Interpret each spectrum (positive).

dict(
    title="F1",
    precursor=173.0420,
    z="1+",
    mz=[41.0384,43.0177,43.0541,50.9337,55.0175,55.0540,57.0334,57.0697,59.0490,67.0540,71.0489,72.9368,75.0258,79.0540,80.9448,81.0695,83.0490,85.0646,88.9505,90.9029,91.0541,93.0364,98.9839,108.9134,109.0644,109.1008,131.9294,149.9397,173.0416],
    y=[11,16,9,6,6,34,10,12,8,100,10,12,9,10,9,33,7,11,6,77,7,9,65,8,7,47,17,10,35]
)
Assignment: Low-mass fragments fit 71.0489 C4H7O+, 59.0490 C3H7O+, 57.0334 C3H5O+, 43.0541 C3H7+, 43.0177 C2H3O+, 41.0384 C3H5+. No formula scored well. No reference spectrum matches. Retention time: 1.1 min. CE 35.

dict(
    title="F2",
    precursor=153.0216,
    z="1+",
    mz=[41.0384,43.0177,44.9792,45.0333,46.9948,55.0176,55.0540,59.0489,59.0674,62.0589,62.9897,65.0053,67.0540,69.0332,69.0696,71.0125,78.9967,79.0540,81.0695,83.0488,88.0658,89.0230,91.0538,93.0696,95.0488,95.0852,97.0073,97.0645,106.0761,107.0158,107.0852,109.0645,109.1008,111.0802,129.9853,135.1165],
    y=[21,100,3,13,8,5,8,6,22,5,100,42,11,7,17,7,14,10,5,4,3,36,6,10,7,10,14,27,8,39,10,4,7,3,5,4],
    label=["C3H5+ loss of CH4O4S","C2H3O+ loss of C2H6O3S","","C2H5O+ loss of C2H4O3S","CH3S+ loss of C3H6O4","C3H3O+ loss of CH6O3S","C4H7+ loss of H2O4S","C3H7O+ loss of CH2O3S","","","CH3OS+ loss of C3H6O3","CH5OS+ loss of C3H4O3","","C4H5O+ loss of H4O3S","","C3H3O2+ loss of CH6O2S","","","","","","C3H5O3+ loss of CH4OS","","","","","","","","C3H7O2S+ loss of CH2O2","","","","","",""]
)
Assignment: Best ion formula, uncertain: C4H9O4S+. (p = 0.83). Retention time: 1.3 min. CE 35.

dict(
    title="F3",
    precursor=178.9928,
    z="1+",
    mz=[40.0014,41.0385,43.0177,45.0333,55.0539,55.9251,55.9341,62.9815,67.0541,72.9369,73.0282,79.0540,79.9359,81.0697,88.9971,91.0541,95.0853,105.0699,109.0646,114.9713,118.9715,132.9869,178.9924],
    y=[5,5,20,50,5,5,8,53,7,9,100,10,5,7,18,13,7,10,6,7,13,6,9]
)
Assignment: Losses from the precursor: C2H4O2 to 118.9715. No formula scored well. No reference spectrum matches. Retention time: 1.3 min. CE 35.

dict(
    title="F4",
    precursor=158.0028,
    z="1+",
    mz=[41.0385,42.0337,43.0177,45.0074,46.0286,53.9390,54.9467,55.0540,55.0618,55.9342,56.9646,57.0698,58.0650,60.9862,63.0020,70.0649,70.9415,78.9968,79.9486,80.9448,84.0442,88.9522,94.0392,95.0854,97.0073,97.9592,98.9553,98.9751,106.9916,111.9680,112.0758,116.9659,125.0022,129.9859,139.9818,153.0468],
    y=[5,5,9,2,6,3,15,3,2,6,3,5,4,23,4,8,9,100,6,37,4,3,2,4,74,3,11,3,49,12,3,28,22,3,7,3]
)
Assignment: Low-mass fragments fit 43.0177 C2H3O+, 42.0337 C2H4N+. No formula scored well. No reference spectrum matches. Retention time: 1.3 min. CE 35.

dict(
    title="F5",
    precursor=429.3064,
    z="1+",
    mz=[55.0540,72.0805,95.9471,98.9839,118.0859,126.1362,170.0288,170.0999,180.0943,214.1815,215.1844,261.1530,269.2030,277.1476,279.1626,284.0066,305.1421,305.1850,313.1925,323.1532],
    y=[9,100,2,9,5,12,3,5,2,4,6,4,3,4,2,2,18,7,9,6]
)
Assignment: Low-mass fragments fit 118.0859 C5H12NO2+, 72.0805 C4H10N+, 55.0540 C4H7+. No formula scored well. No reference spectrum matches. Retention time: 1.4 min. CE 35.

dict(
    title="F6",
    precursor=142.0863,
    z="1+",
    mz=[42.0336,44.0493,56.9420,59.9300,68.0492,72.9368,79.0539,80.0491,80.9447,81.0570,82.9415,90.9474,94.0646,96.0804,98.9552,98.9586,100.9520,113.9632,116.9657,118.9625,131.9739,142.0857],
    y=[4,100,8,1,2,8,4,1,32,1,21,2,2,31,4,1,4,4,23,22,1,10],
    label=["","C2H6N+ loss of C5H6O2","","","","","","","","","","","","C6H10N+ loss of CH2O2","","","","","","","","C7H12NO2+ precursor"]
)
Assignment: Best ion formula, uncertain: C7H12NO2+. Likely class: Carboxylic acids and derivatives. (p = 0.87) The spectrum may be mixed. Retention time: 1.4 min. CE 35.

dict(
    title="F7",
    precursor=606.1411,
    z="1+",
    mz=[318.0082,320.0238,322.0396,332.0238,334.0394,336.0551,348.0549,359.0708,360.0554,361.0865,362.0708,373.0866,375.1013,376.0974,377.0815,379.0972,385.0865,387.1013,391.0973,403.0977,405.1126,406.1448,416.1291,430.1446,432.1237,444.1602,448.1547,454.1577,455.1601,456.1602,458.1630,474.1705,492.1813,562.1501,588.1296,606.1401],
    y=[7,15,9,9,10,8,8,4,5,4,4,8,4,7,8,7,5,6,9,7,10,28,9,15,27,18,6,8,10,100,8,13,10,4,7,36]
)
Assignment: Formula candidates: C22H28N3O17+, score 0.38. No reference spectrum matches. Retention time: 1.5 min. CE 35.

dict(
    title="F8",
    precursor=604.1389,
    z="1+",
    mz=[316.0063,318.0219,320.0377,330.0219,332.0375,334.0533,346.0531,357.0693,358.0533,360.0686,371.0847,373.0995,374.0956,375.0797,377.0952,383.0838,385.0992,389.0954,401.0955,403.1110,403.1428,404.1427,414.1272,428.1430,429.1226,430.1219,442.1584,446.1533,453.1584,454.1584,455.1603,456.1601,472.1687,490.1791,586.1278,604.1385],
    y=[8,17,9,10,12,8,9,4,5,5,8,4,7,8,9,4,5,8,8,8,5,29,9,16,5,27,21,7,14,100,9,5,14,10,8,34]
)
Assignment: Likely multiply charged ion. This ion alone may not settle the call. (p = 0.90). Retention time: 1.5 min. CE 35.

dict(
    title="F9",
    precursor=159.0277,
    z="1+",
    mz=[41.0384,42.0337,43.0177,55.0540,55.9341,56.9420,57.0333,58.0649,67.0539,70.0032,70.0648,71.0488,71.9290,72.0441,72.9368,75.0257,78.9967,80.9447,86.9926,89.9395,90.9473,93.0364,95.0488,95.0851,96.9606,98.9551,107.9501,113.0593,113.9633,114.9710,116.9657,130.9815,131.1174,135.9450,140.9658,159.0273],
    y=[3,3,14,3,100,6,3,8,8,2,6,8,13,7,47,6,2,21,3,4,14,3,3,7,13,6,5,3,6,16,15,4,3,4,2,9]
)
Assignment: Ion formula C5H4N4NaO+; adduct and structure open. This ion alone may not settle the call. Some main peaks are unassigned, so the spectrum may be mixed. Retention time: 1.5 min. CE 35.

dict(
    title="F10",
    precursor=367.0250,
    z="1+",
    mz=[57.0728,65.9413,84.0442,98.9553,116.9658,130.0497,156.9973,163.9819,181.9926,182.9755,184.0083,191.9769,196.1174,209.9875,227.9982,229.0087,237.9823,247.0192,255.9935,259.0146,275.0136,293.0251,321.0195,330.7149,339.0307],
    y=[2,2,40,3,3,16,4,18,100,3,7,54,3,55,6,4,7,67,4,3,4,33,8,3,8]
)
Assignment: Formula candidates: C10H11N2O13+, score 0.69. Top candidate: [M+H]+ of C10H10N2O13. Under C10H11N2O13+: peaks explained: 321.0195 C9H9N2O11+, 293.0251 C8H9N2O10+, 255.9935 C5H6NO11+, 247.0192 C7H7N2O8+, 237.9823 C5H4NO10+, 229.0087 C7H5N2O7+, 227.9982 C4H6NO10+, 209.9875 C4H4NO9+, 191.9769 C4H2NO8+, 184.0083 C3H6NO8+, 181.9926 C3H4NO8+, 163.9819 C3H2NO7+, 156.9973 C2H5O8+, 130.0497 C5H8NO3+, 84.0442 C4H6NO+. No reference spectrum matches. Retention time: 1.7 min. CE 35.

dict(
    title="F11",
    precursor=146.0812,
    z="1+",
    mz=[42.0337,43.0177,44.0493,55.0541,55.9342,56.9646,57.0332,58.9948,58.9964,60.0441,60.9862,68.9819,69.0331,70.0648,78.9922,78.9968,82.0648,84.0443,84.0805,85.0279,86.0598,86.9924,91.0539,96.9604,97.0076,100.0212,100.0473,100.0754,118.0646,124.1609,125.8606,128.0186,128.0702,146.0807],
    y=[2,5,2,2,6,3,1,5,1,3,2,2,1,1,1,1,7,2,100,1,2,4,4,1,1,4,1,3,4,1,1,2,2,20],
    label=["","C2H3O+ loss of C4H9NO2","","","","","","","","","","","","","","","C5H8N+ loss of CH2O2 + H2O","","C5H10N+ loss of CH2O3","","","","","","","","","","","","","","","C6H12NO3+ precursor"]
)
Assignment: Ion C6H12NO3+, likely [M+H]+ of C6H11NO3; structure open. (p = 0.80). Retention time: 1.7 min. CE 35.

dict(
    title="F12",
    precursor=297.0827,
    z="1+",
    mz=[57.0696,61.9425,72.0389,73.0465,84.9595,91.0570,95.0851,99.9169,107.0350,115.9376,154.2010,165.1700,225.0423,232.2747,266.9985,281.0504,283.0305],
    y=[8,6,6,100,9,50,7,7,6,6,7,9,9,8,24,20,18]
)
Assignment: Reads as iron adduct ion (FeC10H25O4S+). (p = 0.68). Retention time: 2.2 min. CE 35.

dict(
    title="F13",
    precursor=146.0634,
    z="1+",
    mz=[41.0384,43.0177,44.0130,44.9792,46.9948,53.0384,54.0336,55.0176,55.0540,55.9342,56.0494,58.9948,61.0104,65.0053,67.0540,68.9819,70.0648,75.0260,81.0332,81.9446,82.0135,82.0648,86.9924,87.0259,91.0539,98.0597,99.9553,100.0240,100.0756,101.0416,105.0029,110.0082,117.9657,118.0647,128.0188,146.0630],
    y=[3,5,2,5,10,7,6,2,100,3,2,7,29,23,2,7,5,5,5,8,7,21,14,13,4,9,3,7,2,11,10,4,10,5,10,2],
    label=["","C2H3O+ loss of C4H9NS","","CHS+ loss of C5H11NO","CH3S+ loss of C5H9NO","C4H5+ loss of C2H7NOS","C3H4N+ loss of C3H8OS","","C4H7+ loss of C2H5NOS","","","C2H3S+ loss of C4H9NO","C2H5S+ loss of C4H7NO","CH5OS+ loss of C5H7N","","","C4H8N+ loss of C2H4OS","C3H7S+ loss of C3H5NO","C5H5O+ loss of CH7NS","","","C5H8N+ loss of CH4OS","","C4H7S+ loss of C2H5NO","","C5H8NO+ loss of CH4S","","","","C5H9S+ loss of CH3NO","","","","","","C6H12NOS+ precursor"]
)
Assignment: [M+H]+ of C6H11NOS; best candidate, uncertain: 5-methylsulfinylpentyl nitrile, C[S+]([O-])CCCCC#N. (p = 0.62). Retention time: 3.8 min. CE 35.
Structure candidates for C6H11NOS [M+H]+, most likely first: 5-methylsulfinylpentyl nitrile, C[S+]([O-])CCCCC#N, p=62%; something else, p=38%

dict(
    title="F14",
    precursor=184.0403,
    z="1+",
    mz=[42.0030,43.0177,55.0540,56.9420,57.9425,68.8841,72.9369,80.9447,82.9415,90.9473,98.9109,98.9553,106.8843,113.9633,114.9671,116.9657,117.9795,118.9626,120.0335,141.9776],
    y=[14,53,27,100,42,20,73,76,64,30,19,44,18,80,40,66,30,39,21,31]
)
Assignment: Ion formula C6H11NNaO2S+; adduct and structure open. This ion alone may not settle the call. Some main peaks are unassigned, so the spectrum may be mixed. Retention time: 3.9 min. CE 35.

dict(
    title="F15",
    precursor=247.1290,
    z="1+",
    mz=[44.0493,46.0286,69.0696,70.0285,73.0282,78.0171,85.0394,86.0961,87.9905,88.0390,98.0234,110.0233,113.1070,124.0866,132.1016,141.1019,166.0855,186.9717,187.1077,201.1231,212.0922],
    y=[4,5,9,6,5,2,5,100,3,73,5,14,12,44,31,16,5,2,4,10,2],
    label=["C2H6N+","CH4NO+","C5H9+ loss of C5H10N2O5","C3H4NO+ loss of C7H15NO4","C3H5O2+ loss of C7H14N2O3","","C3H5N2O+ loss of C7H14O4","C5H12N+ loss of C5H7NO5","","C3H6NO2+ loss of C7H13NO3","C4H4NO2+ loss of C6H15NO3","C5H4NO2+ loss of C5H15NO3","C6H13N2+ loss of C4H6O5","","C6H14NO2+ loss of C4H5NO3","C7H13N2O+ loss of C3H6O4","C9H12NO2+ loss of CH7NO3","","C8H15N2O3+ loss of C2H4O2","C9H17N2O3+ loss of CH2O2",""]
)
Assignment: [M+H]+ of C10H18N2O5; a weak lead is aspartylleucine, CC(C)CC(NC(=O)C(N)CC(=O)O)C(=O)O or something close to it. (p = 0.56). Retention time: 5.4 min. CE 35.
Structure candidates for C10H18N2O5 [M+H]+, most likely first: aspartylleucine, CC(C)CC(NC(=O)C(N)CC(=O)O)C(=O)O, p=56%; Asp-Ile, CCC(C)C(NC(=O)C(N)CC(=O)O)C(=O)O, p=8%; something else, p=36%

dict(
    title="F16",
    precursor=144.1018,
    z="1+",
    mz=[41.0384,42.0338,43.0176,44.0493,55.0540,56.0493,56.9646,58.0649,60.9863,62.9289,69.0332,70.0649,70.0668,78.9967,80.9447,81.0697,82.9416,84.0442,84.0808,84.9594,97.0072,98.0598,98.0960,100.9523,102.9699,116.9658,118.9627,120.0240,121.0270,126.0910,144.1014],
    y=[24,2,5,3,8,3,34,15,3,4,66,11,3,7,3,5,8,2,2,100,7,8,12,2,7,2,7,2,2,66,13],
    label=["C3H5+ loss of C4H9NO2","","C2H3O+ loss of C5H11NO","","C4H7+ loss of C3H7NO2","","","C3H8N+ loss of C4H6O2","","","C4H5O+ loss of C3H9NO","C4H8N+ loss of C3H6O2","","","","C6H9+ loss of CH5NO2","","","","","","C5H8NO+ loss of C2H6O","C6H12N+ loss of CH2O2","","","","","","","C7H12NO+ loss of H2O","C7H14NO2+ precursor"]
)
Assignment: Ion formula C7H14NO2+; adduct and structure open. (p = 1.00). Retention time: 5.5 min. CE 35.

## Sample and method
Sample origin: Homo sapiens
Mass spectrometer: Thermo Orbitrap Fusion Lumos Tribrid
Sample: method: reversed-phase positive; treatment: CD19 CAR T cell therapy; clinical group: leukemia, long-term responder to CD19 CAR T therapy; time: day 28 after CAR T infusion; material: bone marrow serum; sample source: Bone marrow serum
Title: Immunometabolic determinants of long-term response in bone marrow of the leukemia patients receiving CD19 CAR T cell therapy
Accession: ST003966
